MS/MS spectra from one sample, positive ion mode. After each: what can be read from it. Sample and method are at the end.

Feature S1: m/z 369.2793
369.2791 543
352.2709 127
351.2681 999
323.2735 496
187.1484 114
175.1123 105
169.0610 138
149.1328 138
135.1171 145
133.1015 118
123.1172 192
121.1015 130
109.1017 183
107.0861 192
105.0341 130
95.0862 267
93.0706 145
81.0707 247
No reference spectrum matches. No confident formula. Low-mass fragments fit 169.0610 C7H9N2O3+, 149.1328 C11H17+, 135.1171 C10H15+, 133.1015 C10H13+, 123.1172 C9H15+, 121.1015 C9H13+, 109.1017 C8H13+, 107.0861 C8H11+, 95.0862 C7H11+. Retention 3424 s.

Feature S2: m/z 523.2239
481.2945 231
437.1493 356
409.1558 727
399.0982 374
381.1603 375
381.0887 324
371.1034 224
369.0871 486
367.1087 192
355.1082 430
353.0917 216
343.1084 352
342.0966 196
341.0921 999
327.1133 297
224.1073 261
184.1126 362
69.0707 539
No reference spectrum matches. No confident formula. Retention 3391 s.

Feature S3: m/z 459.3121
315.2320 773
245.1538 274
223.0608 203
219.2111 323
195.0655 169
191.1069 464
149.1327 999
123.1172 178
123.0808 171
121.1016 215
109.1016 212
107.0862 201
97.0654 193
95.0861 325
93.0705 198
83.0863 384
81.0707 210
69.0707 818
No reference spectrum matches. No confident formula. Low-mass fragments fit 149.1327 C11H17+, 123.1172 C9H15+, 123.0808 C8H11O+, 121.1016 C9H13+, 109.1016 C8H13+, 107.0862 C8H11+, 97.0654 C6H9O+, 95.0861 C7H11+, 93.0705 C7H9+. Retention 3438 s.

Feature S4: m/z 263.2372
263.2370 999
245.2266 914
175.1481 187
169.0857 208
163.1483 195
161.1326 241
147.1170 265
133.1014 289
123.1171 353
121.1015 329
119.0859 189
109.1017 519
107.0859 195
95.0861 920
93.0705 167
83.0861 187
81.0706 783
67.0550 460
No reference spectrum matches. No confident formula. Low-mass fragments fit 163.1483 C12H19+, 161.1326 C12H17+, 147.1170 C11H15+, 133.1014 C10H13+, 123.1171 C9H15+, 121.1015 C9H13+, 119.0859 C9H11+, 109.1017 C8H13+, 107.0859 C8H11+, 95.0861 C7H11+, 93.0705 C7H9+, 83.0861 C6H11+. Retention 3450 s.

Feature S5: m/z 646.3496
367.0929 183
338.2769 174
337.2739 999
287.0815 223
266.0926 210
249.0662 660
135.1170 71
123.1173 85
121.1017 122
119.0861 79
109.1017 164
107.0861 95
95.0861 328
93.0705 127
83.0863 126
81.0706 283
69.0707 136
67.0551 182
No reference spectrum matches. No confident formula. Low-mass fragments fit 135.1170 C10H15+, 123.1173 C9H15+, 121.1017 C9H13+, 119.0861 C9H11+, 109.1017 C8H13+, 107.0861 C8H11+, 95.0861 C7H11+, 93.0705 C7H9+. Retention 3414 s.

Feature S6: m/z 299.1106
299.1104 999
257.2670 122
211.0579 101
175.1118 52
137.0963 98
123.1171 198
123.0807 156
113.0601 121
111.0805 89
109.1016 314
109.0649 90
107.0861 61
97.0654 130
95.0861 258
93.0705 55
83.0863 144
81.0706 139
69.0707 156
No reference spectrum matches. No confident formula. Low-mass fragments fit 137.0963 C9H13O+, 123.0807 C8H11O+, 113.0601 C6H9O2+, 111.0805 C7H11O+, 109.1016 C8H13+, 109.0649 C7H9O+, 107.0861 C8H11+, 97.0654 C6H9O+, 95.0861 C7H11+, 93.0705 C7H9+. Retention 3440 s.

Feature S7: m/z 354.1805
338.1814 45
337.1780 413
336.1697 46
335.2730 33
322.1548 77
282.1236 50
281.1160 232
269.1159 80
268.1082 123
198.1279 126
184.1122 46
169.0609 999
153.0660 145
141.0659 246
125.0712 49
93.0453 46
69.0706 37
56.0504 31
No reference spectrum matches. No confident formula. Low-mass fragments fit 169.0609 C7H9N2O3+, 153.0660 C7H9N2O2+, 141.0659 C6H9N2O2+. Retention 3387 s.

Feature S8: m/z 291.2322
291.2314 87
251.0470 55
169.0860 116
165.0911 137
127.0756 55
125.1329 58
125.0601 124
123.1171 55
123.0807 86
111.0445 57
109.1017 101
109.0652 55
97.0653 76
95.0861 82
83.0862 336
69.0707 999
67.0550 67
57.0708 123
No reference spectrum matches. No confident formula. Low-mass fragments fit 127.0756 C7H11O2+, 125.1329 C9H17+, 125.0601 C7H9O2+, 123.1171 C9H15+, 123.0807 C8H11O+, 111.0445 C6H7O2+, 109.1017 C8H13+, 109.0652 C7H9O+, 97.0653 C6H9O+, 95.0861 C7H11+. Retention 3422 s.

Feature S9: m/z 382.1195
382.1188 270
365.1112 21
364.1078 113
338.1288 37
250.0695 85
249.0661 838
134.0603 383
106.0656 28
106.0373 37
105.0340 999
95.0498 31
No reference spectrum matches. No confident formula. Retention 3446 s.

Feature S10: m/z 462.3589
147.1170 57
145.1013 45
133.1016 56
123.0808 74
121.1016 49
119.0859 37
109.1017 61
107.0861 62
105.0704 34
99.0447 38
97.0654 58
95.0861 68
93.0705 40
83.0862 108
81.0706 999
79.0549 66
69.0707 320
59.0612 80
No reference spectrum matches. No confident formula. Low-mass fragments fit 147.1170 C11H15+, 133.1016 C10H13+, 123.0808 C8H11O+, 109.1017 C8H13+, 107.0861 C8H11+, 97.0654 C6H9O+, 95.0861 C7H11+. Retention 3450 s.

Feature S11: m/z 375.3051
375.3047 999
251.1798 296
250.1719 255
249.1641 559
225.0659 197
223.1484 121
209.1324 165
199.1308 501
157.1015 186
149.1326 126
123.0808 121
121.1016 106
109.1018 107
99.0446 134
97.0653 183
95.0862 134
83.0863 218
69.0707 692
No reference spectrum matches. No confident formula. Low-mass fragments fit 157.1015 C12H13+, 149.1326 C11H17+, 123.0808 C8H11O+, 121.1016 C9H13+, 109.1018 C8H13+, 99.0446 C5H7O2+, 97.0653 C6H9O+, 95.0862 C7H11+. Retention 3422 s.

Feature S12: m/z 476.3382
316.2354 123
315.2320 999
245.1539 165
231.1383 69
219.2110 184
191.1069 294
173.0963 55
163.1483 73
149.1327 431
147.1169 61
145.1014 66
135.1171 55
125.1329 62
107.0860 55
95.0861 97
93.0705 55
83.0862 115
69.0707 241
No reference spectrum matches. No confident formula. Low-mass fragments fit 163.1483 C12H19+, 149.1327 C11H17+, 147.1169 C11H15+, 145.1014 C11H13+, 135.1171 C10H15+, 125.1329 C9H17+, 107.0860 C8H11+, 95.0861 C7H11+, 93.0705 C7H9+. Retention 3389 s.

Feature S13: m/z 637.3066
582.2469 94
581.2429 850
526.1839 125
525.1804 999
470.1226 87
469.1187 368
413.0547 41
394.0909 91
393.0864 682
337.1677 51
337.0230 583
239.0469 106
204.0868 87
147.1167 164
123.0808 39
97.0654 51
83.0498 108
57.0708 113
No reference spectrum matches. No confident formula. Low-mass fragments fit 147.1167 C11H15+, 97.0654 C6H9O+. Retention 3445 s.

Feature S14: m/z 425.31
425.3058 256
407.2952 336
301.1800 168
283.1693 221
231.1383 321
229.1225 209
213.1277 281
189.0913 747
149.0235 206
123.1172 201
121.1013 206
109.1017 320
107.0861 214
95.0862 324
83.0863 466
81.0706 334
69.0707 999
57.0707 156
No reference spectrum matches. No confident formula. Low-mass fragments fit 123.1172 C9H15+, 121.1013 C9H13+, 109.1017 C8H13+, 107.0861 C8H11+, 95.0862 C7H11+. Retention 3402 s.

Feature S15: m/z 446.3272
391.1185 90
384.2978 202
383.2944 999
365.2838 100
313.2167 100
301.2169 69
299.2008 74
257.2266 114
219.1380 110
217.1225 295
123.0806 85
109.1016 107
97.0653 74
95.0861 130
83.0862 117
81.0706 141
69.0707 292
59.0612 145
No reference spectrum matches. No confident formula. Low-mass fragments fit 123.0806 C8H11O+, 109.1016 C8H13+, 97.0653 C6H9O+, 95.0861 C7H11+. Retention 3450 s.

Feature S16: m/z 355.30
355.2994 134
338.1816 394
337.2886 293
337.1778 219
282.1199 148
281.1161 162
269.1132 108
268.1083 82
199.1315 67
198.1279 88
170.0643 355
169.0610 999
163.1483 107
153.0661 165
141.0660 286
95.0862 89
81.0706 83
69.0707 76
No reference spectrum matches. No confident formula. Low-mass fragments fit 163.1483 C12H19+, 153.0661 C7H9N2O2+, 141.0660 C6H9N2O2+, 95.0862 C7H11+. Retention 3453 s.

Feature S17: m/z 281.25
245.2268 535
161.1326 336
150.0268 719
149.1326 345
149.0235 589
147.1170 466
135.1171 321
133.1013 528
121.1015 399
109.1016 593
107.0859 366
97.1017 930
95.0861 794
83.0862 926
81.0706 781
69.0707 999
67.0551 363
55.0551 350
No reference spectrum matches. No confident formula. Low-mass fragments fit 97.1017 C7H13+, 95.0861 C7H11+. Retention 3448 s.

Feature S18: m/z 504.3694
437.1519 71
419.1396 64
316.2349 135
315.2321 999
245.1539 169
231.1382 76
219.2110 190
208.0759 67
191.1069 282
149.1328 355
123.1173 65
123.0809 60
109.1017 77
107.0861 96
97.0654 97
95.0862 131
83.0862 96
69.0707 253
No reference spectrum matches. No confident formula. Low-mass fragments fit 149.1328 C11H17+, 123.1173 C9H15+, 123.0809 C8H11O+, 109.1017 C8H13+, 107.0861 C8H11+, 97.0654 C6H9O+, 95.0862 C7H11+, 83.0862 C6H11+. Retention 3389 s.

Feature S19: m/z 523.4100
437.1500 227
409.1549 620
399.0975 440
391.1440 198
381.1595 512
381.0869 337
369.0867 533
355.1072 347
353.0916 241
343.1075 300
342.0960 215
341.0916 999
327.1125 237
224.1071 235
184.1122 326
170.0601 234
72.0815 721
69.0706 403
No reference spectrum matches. No confident formula. Retention 3430 s.

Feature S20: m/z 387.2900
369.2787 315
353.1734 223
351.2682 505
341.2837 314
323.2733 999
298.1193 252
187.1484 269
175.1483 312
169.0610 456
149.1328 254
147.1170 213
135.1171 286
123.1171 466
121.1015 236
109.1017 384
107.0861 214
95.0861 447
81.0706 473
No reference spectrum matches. No confident formula. Low-mass fragments fit 169.0610 C7H9N2O3+, 149.1328 C11H17+, 147.1170 C11H15+, 135.1171 C10H15+, 123.1171 C9H15+, 121.1015 C9H13+, 109.1017 C8H13+, 107.0861 C8H11+, 95.0861 C7H11+. Retention 3390 s.

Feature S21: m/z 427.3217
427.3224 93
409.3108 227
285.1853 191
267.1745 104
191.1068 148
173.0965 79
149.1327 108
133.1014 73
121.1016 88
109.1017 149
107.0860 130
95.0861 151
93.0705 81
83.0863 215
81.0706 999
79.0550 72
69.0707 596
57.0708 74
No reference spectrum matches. No confident formula. Low-mass fragments fit 149.1327 C11H17+, 133.1014 C10H13+, 121.1016 C9H13+, 109.1017 C8H13+, 107.0860 C8H11+, 95.0861 C7H11+, 93.0705 C7H9+. Retention 3443 s.

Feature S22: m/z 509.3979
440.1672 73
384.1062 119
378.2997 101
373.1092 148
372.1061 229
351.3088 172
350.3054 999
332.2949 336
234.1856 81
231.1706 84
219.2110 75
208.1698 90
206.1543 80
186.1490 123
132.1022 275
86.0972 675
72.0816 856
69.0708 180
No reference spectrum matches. No confident formula. Low-mass fragments fit 132.1022 C6H14NO2+. Retention 3395 s.

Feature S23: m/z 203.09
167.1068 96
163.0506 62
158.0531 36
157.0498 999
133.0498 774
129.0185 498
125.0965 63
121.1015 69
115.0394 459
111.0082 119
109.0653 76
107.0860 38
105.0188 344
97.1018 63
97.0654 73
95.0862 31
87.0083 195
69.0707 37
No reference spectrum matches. No confident formula. Low-mass fragments fit 157.0498 C7H9O4+, 133.0498 C5H9O4+, 129.0185 C5H5O4+, 125.0965 C8H13O+, 115.0394 C5H7O3+, 109.0653 C7H9O+, 105.0188 C3H5O4+, 97.1018 C7H13+, 97.0654 C6H9O+. Retention 3401 s.

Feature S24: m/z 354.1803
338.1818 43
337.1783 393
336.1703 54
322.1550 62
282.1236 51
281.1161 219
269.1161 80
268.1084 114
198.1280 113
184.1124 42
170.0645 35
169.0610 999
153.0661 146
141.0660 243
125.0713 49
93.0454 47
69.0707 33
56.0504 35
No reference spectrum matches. No confident formula. Low-mass fragments fit 169.0610 C7H9N2O3+, 153.0661 C7H9N2O2+, 141.0660 C6H9N2O2+. Retention 3427 s.

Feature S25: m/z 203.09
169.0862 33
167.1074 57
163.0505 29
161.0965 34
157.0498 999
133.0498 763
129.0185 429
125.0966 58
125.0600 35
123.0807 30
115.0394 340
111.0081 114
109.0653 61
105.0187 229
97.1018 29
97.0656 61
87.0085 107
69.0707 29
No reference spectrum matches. No confident formula. Low-mass fragments fit 157.0498 C7H9O4+, 133.0498 C5H9O4+, 129.0185 C5H5O4+, 125.0966 C8H13O+, 115.0394 C5H7O3+, 109.0653 C7H9O+, 105.0187 C3H5O4+. Retention 3431 s.

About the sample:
Source: Aspergillus terreus
Instrument: Q Exactive
Dataset: FAC-MS A terreus
Accession: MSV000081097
